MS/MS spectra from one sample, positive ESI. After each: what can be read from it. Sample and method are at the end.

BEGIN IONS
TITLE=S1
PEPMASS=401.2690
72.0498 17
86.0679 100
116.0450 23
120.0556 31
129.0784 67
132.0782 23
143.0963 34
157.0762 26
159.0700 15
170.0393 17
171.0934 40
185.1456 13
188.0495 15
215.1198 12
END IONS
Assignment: Fragments with one fitting formula: 157.0762 C10H9N2+, 120.0556 C6H6N3+. It comes off at 179 s.

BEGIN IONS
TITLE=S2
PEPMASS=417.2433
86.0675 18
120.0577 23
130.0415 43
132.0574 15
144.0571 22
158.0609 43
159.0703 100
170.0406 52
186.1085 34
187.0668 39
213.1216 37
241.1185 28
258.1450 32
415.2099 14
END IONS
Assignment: No confident match or formula. It comes off at 195 s.

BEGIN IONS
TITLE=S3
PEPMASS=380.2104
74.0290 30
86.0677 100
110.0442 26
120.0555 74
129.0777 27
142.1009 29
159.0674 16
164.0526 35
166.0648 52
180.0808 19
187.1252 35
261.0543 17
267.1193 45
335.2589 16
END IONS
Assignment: Fragments with one fitting formula: 120.0555 C6H6N3+. It comes off at 174 s.

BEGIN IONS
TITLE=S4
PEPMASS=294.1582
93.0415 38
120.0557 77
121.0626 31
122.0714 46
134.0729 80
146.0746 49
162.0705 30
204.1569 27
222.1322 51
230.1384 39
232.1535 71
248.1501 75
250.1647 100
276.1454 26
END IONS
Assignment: Not annotated. It comes off at 188 s.

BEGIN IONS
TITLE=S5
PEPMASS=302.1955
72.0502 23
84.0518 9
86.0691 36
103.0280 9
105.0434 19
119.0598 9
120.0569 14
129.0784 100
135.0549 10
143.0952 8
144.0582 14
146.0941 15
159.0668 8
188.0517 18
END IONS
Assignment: Fragments with one fitting formula: 119.0598 C7H7N2+. It comes off at 176 s.

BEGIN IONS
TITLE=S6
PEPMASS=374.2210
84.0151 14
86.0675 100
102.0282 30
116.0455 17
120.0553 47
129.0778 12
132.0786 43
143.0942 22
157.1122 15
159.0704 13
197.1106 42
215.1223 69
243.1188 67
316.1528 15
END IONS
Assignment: Fragments with one fitting formula: 120.0553 C6H6N3+. It comes off at 174 s.

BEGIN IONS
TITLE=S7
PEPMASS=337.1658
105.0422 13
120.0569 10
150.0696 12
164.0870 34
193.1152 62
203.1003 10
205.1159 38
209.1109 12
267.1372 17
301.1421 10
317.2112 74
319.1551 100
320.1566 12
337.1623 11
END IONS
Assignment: Best ion formula, uncertain: C18H25O6+. The call may need more than this one scan. Some main peaks are unassigned, so the spectrum may be mixed. It comes off at 184 s.

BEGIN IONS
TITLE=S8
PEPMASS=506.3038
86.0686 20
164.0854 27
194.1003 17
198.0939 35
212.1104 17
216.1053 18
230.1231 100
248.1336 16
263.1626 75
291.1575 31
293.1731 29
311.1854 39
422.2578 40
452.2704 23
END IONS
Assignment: Precursor loses 3 H2O to 452.2704. It comes off at 172 s.

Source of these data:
Source given for the study: Several mushrooms species
Instrument: impact HD
Material: mushroom fruiting body tissue
Extract: methanol
Setting: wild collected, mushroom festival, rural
Project: Mount Pisgah Mushrooms 2019 Samples
Accession: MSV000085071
